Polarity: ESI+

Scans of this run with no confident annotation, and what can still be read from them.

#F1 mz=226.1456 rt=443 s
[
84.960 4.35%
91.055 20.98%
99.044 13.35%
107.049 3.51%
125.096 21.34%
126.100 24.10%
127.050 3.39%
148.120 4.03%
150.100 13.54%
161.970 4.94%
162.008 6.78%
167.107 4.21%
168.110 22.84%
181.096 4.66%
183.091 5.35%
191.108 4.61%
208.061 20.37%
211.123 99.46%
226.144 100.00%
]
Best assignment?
Low-mass fragments fit 99.044 C5H7O2+, 91.055 C7H7+. Often a marker: 91.055 (benzyl or tropylium); isomers are possible.

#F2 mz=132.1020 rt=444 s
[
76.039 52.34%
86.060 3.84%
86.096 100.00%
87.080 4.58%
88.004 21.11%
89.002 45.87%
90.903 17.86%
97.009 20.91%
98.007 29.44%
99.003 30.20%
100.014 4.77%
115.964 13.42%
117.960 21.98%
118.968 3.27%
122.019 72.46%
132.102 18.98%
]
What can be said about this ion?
Peaks explained: 87.080 C5H11O+, 86.096 C5H12N+, 76.039 C2H6NO2+. [M+H]+ of C6H13NO2; a weak lead is Leucine, CC(C)CC(N)C(=O)O or something close to it. Much of the strong signal is not assigned to this ion.

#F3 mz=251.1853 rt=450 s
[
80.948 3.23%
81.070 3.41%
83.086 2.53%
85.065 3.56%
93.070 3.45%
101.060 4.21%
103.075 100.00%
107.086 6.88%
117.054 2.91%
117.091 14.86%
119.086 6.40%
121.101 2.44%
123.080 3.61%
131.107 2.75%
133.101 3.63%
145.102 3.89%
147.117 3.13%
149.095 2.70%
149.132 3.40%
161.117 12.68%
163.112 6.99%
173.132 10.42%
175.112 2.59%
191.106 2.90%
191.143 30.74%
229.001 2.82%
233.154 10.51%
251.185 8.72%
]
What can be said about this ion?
Main product ions: 161.117 C8H17O3+, 117.091 C6H13O2+, 103.075 C5H11O2+. Tentative composition C12H27O5+. (p = 0.59)

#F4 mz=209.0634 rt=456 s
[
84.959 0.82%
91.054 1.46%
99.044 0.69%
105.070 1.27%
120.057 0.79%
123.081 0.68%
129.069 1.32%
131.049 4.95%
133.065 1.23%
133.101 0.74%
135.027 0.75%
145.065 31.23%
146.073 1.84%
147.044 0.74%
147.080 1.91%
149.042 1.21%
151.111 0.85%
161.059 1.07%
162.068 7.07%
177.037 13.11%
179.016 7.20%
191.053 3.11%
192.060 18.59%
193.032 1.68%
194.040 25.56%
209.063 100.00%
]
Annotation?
Fragments: 179.016 C9H7O2S+, 177.037 C10H9OS+, 145.065 C10H9O+. C11H13O2S+; most likely C11H12O2S as [M+H]+. No structure assigned. (p = 0.83).
Chance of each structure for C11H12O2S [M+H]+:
- 2,5-dimethyl-3-[(S)-methylsulfinyl]-1-benzofuran, Cc1ccc2oc(C)c(S(C)=O)c2c1, p=0.21
- 5-methylsulfinyl-3,4-dihydro-2H-naphthalen-1-one, CS(=O)c1cccc2c1CCCC2=O, p=0.04
- none of these, p=0.75

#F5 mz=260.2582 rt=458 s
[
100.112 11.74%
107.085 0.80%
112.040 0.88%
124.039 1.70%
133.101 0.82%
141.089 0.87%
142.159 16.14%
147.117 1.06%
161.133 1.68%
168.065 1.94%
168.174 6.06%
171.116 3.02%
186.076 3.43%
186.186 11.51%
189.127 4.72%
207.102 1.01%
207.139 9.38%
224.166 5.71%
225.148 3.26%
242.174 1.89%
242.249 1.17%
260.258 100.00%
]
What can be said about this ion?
Peaks explained: 186.186 C11H24NO+, 142.159 C9H20N+, 100.112 C6H14N+. C15H34NO2+; most likely C15H33NO2 as [M+H]+. No structure assigned.

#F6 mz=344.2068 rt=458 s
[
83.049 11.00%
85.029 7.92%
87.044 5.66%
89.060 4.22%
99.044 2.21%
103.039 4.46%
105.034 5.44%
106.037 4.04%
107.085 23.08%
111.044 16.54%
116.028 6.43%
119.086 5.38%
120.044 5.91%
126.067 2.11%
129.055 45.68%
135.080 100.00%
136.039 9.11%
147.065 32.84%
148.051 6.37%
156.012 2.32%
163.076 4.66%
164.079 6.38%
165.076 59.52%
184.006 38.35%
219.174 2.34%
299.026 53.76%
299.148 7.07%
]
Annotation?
Tentative composition C17H30NO6+. (p = 0.64)

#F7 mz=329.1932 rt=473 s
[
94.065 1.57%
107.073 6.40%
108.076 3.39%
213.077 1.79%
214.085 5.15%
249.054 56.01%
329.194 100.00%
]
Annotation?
Tentative composition C15H30NaO6+. Another ion of the same compound would help confirm this.

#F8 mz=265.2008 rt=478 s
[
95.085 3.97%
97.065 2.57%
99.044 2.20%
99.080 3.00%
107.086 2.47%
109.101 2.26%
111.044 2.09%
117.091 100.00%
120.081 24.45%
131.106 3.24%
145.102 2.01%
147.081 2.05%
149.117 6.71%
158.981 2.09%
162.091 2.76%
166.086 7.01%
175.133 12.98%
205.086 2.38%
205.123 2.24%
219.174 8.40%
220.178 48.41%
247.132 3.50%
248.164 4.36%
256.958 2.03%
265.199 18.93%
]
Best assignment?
Low-mass fragments fit 149.117 C7H17O3+, 120.081 C8H10N+, 117.091 C6H13O2+. Often a marker: 120.081 (phenylalanine immonium); isomers are possible.

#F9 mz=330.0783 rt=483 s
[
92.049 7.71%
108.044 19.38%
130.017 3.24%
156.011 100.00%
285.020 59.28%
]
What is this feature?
Candidate ion formulas, none certain: C9H20N3O6S2+ (score 0.35, explains 100%). Precursor loses C2H7N to 285.020. Low-mass fragments fit 92.049 C6H6N+.

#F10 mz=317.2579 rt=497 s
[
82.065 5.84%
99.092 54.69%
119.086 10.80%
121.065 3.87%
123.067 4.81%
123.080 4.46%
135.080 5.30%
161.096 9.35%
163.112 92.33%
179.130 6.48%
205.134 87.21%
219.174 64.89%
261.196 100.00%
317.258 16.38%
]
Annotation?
Fragment formulas: 261.196 C16H25N2O+, 163.112 C11H15O+. Tentative composition C20H33N2O+. (p = 0.82)

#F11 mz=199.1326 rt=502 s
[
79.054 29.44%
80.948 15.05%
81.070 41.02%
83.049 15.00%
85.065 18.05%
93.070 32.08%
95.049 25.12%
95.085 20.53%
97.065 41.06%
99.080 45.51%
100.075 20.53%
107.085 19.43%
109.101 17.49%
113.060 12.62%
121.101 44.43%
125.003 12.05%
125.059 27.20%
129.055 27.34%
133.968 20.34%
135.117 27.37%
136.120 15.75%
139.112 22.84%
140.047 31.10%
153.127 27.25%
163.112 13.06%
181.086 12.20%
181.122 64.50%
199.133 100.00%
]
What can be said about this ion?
Peaks explained: 181.122 C11H17O2+, 121.101 C9H13+, 99.080 C6H11O+. C11H19O3+; most likely C11H18O3 as [M+H]+. No structure assigned. (p = 0.84)

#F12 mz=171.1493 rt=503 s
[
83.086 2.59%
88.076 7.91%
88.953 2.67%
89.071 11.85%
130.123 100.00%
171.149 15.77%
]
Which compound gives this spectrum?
Main product ions: 130.123 C7H16NO+, 89.071 C3H9N2O+. Tentative composition C9H19N2O+. (p = 0.59)

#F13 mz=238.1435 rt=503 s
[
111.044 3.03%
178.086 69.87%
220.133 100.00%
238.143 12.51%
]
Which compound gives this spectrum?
C13H20NO3+; most likely C13H19NO3 as [M+H]+. No structure assigned. (p = 0.90).
Chance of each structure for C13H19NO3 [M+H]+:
- methyl 4-[1-hydroxy-2-(propylamino)ethyl]benzoate, CCCNCC(O)c1ccc(C(=O)OC)cc1, p=0.28
- 1-(1,3-benzodioxol-5-yl)-2-(propan-2-ylamino)propan-1-ol, CC(C)NC(C)C(O)c1ccc2c(c1)OCO2, p=0.08
- none of these, p=0.64

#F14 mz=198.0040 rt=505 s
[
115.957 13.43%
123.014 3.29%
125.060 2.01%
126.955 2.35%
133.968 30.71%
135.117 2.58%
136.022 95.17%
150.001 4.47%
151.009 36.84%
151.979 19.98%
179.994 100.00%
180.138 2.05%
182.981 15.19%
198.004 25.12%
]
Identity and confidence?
Assigned ions: 179.994 C8H6NS2+, 150.001 C7H4NOS+, 136.022 C7H6NS+. C8H8NOS2+; most likely C8H7NOS2 as [M+H]+. No structure assigned. (p = 0.87).
Chance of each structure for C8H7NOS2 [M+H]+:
- 2-methylsulfinyl-1,3-benzothiazole, CS(=O)c1nc2ccccc2s1 (in silico), p=0.21
- none of these, p=0.79

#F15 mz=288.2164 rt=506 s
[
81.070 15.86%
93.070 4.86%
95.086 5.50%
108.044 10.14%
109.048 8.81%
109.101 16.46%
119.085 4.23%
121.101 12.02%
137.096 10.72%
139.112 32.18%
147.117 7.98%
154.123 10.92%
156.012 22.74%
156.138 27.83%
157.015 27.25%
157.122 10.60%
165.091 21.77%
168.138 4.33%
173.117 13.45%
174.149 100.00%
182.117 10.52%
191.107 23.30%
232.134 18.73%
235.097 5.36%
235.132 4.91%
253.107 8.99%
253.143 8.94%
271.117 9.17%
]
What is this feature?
Assigned ions: 174.149 C9H20NO2+, 156.138 C9H18NO+, 139.112 C9H15O+. Tentative composition C15H30NO4+. (p = 0.78)
